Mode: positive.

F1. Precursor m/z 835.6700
strong (>30%): 86.0965 [C5H12N+] 146.9818 [C2H5NaO4P+] 652.6006 653.6099 776.5927 [C44H84NNaO6P+ (loss of C3H9N)] 777.5994
medium (5-30%): 81.0707 [C6H9+] 89.0598 133.0860 184.0734 264.2727 651.5911 654.6162 709.5098 768.5842 778.6050
weak (<5%): 83.0865 85.1020 87.1008 95.0865 [C7H11+] 97.1022 138.0566 208.0000 612.6212 652.4973 775.5942
-> Likely the lipid SM 42:2;O2 (C47H93N2O6P, [M+Na]+). Estimated probability 0.87. Eluted at 6.7 min.

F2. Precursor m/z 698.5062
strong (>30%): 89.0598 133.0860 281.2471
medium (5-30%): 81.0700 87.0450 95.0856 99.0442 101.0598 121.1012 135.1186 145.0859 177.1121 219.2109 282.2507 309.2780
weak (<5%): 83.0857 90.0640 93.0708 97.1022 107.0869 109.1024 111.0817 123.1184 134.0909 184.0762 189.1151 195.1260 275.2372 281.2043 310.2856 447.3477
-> Fragments with one fitting formula: 121.1012 C9H13+, 95.0856 C7H11+, 89.0598 C4H9O2+, 87.0450 C4H7O2+, 81.0700 C6H9+. Often a marker: 89.0598 (polyethylene glycol unit); isomers are possible. Eluted at 6.8 min.

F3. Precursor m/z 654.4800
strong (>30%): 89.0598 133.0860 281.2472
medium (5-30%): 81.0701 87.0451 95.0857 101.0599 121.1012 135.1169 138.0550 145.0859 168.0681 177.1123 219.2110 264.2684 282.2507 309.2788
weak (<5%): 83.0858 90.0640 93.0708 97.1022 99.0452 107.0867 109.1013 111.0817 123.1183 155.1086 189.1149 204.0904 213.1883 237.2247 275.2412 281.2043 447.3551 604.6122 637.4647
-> Fragments with one fitting formula: 135.1169 C10H15+, 121.1012 C9H13+, 95.0857 C7H11+, 89.0598 C4H9O2+, 87.0451 C4H7O2+, 81.0701 C6H9+. Often a marker: 89.0598 (polyethylene glycol unit); isomers are possible. Eluted at 6.8 min.

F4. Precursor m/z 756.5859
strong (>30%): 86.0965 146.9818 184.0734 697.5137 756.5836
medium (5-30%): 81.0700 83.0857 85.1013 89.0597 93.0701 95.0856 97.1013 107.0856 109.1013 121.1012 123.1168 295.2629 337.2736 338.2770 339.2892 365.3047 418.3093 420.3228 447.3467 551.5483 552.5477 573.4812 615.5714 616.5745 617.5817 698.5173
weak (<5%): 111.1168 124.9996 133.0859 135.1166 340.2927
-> Losses from the precursor: C3H9N to 697.5137. Fragments with one fitting formula: 123.1168 C9H15+, 121.1012 C9H13+, 109.1013 C8H13+, 107.0856 C8H11+, 97.1013 C7H13+, 95.0856 C7H11+, 93.0701 C7H9+, 89.0597 C4H9O2+, 86.0965 C5H12N+, 85.1013 C6H13+, 83.0857 C6H11+, 81.0700 C6H9+. Eluted at 7.1 min.

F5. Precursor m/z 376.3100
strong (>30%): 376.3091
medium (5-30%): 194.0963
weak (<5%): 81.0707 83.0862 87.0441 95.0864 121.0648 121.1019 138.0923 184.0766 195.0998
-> Fragments with one fitting formula: 87.0441 C4H7O2+, 81.0707 C6H9+. Eluted at 7.5 min.

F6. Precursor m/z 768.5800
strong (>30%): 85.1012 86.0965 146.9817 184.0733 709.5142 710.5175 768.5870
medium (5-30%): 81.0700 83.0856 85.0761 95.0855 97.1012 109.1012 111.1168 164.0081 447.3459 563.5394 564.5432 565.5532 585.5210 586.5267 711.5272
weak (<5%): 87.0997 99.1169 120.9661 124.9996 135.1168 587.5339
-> Fragments with one fitting formula: 111.1168 C8H15+, 109.1012 C8H13+, 97.1012 C7H13+, 95.0855 C7H11+, 86.0965 C5H12N+, 85.1012 C6H13+, 85.0761 C4H9N2+, 83.0856 C6H11+, 81.0700 C6H9+. Eluted at 7.5 min.

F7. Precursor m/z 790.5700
strong (>30%): 184.0733 [C5H15NO4P+]
medium (5-30%): 86.0965 [C5H12N+] 95.0855 [C7H11+] 124.9998 [C2H6O4P+] 185.0768 605.5500 [C39H73O4+ (loss of C7H8NO3P)] 606.5535
weak (<5%): 81.0700 83.0856 97.1011 109.1011 186.0776
-> Likely the lipid PC O-38:7 (C46H80NO7P, [M+H]+). Estimated probability 0.87. Eluted at 7.6 min.

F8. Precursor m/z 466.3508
strong (>30%): 89.0597 466.3503 [C25H49NNaO5+ (precursor)]
medium (5-30%): 85.1013 [C6H13+] 133.0859 239.1491 266.2475 [C17H32NO+] 449.3844
weak (<5%): 81.0700 [C6H9+] 83.0855 [C6H11+] 85.0285 [C4H5O2+] 90.0638 95.0855 [C7H11+] 97.1011 [C7H13+] 107.0713 [C4H11O3+] 109.1014 [C8H13+] 125.0582 134.0908 151.0981 177.1121 184.0758 188.1305 195.1250 199.0560 210.1098 [C9H17NNaO3+] 226.2564 229.2199 240.1557 [C11H23NNaO3+] 248.2363 249.2242 267.2516 280.2632 [C18H34NO+ (loss of C7H15NaO4)] 284.2624 299.2984 447.3478 448.3506 450.3862
-> Ion C25H49NNaO5+, likely [M+Na]+ of C25H49NO5; structure open. This scan alone may not settle the call. Estimated probability 0.80. Eluted at 7.7 min.
Structure candidates for C25H49NO5 [M+Na]+, most likely first: CCCCCCCCCCCCCCCC(=O)OCC(C)(C)C(O)C(=O)NCCCO, p=0.28; (2-acetamido-3,3-diethoxypropyl) hexadecanoate, CCCCCCCCCCCCCCCC(=O)OCC(NC(C)=O)C(OCC)OCC, p=0.03; something else, p=0.69

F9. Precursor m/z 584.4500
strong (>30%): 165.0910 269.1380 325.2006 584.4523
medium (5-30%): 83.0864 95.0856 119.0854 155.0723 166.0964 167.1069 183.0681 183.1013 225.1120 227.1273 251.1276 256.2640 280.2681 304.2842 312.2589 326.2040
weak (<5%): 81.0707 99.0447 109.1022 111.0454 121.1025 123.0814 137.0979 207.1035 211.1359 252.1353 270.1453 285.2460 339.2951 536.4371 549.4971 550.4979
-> Fragments with one fitting formula: 119.0854 C9H11+, 95.0856 C7H11+, 83.0864 C6H11+, 81.0707 C6H9+. Eluted at 7.9 min.

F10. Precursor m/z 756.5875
strong (>30%): 85.1012 [C6H13+] 86.0965 [C5H12N+] 146.9817 184.0733 [C5H15NO4P+] 337.2730 [C21H37O3+] 697.5141 [C40H74O7P+ (loss of C3H9N)] 698.5173 756.5860 [C43H83NO7P+ (precursor)]
medium (5-30%): 81.0699 [C6H9+] 83.0856 [C6H11+] 93.0700 [C7H9+] 95.0855 [C7H11+] 97.1011 [C7H13+] 99.1168 [C7H15+] 107.0854 [C8H11+] 109.1011 [C8H13+] 121.1012 [C9H13+] 123.1166 [C9H15+] 135.1167 [C10H15+] 322.3459 [C22H44N+] 338.2769 339.2894 [C21H39O3+] 365.3046 [C23H41O3+] 420.3237 [C22H47NO4P+] 447.3473 [C28H47O4+] 551.5434 552.5447 573.5156 615.5720 [C41H75O3+ (loss of C2H8NO4P)] 616.5695 [C40H74NO3+ (loss of C3H9O4P)]
weak (<5%): 87.1006 111.1181 340.2994 [C24H38N+] 392.2992 574.5280 699.5152
-> The ion is C43H83NO7P+. Likely class: Glycerophospholipids. This scan alone may not settle the call. Estimated probability 0.92. Eluted at 8.3 min.

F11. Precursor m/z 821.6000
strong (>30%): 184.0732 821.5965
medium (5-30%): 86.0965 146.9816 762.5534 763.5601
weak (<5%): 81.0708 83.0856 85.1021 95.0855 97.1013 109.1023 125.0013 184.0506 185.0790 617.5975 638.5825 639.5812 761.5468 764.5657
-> Fragments with one fitting formula: 97.1013 C7H13+, 95.0855 C7H11+, 86.0965 C5H12N+, 83.0856 C6H11+. Eluted at 8.5 min.

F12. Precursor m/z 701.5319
strong (>30%): 701.5317 [C41H74NaO7+ (precursor)]
medium (5-30%): 81.0707 [C6H9+] 95.0864 [C7H11+] 153.0527 [C6H10NaO3+] 445.2909 [C25H42NaO5+] 447.3162 571.4697
weak (<5%): 83.0861 [C6H11+] 85.0660 85.0764 85.1018 [C6H13+] 89.0603 95.0495 [C6H7O+] 97.1020 [C7H13+] 109.1019 [C8H13+] 110.0720 111.1175 [C8H15+] 119.0866 [C9H11+] 121.1022 [C9H13+] 123.1174 [C9H15+] 131.0711 [C6H11O3+] 135.1174 [C10H15+] 168.8355 309.2817 313.2769 423.3152 425.3308 436.1371 446.2990 [C25H43NaO5+•] 448.3180 518.3619 547.1487 549.4995 [C37H66NaO+ (loss of C4H8O6)] 566.9333 572.4798 633.9041
-> Best ion formula, uncertain: C41H74NaO7+. Estimated probability 0.55. Eluted at 9.0 min.

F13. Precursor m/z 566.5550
strong (>30%): 282.2782 [C18H36NO+] 310.3094 [C20H40NO+]
medium (5-30%): 81.0701 [C6H9+] 95.0856 [C7H11+] 236.2373 [C16H30N+] 264.2688 [C18H34N+] 281.2943 283.2826 292.3004 [C20H38N+] 299.3056 309.3258 311.3141 328.3267
weak (<5%): 83.0858 85.1019 93.0705 97.1014 [C7H13+] 107.0865 109.1014 [C8H13+] 121.1025 123.1180 135.1184 265.2759 279.2360 300.2944 310.2596 310.2766 311.2612 327.3421 329.3242 338.3476
-> Best ion formula, uncertain: C36H72NO3+. This scan alone may not settle the call. Estimated probability 0.58. Eluted at 9.0 min.

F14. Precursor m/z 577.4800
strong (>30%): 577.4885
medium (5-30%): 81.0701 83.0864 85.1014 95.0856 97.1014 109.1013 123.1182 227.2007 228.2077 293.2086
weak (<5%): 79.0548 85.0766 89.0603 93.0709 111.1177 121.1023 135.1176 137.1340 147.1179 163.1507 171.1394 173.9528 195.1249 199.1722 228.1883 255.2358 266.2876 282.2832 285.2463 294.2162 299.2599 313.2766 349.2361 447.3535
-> Fragments with one fitting formula: 135.1176 C10H15+, 111.1177 C8H15+, 109.1013 C8H13+, 97.1014 C7H13+, 95.0856 C7H11+, 93.0709 C7H9+, 89.0603 C4H9O2+, 85.1014 C6H13+, 85.0766 C4H9N2+, 83.0864 C6H11+, 81.0701 C6H9+, 79.0548 C6H7+. Ranked ion formulas (unconfirmed): C31H65N2O7+, score 0.12. Eluted at 9.0 min.

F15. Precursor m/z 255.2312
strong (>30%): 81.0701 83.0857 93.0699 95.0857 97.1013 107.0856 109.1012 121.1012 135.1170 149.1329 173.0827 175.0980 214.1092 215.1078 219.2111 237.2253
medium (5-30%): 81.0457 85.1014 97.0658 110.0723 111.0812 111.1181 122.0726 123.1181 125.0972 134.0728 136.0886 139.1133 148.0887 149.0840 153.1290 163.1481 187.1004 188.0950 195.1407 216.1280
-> The ion is C16H31O2+. May be an in-source fragment. Eluted at 9.1 min.

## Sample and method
The study covers: Homo sapiens, Propionibacterium acnes
Acquired on: Q Exactive
Preparation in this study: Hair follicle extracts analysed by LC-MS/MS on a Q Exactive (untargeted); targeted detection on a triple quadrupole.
Dataset: hair follicles propimycin detection
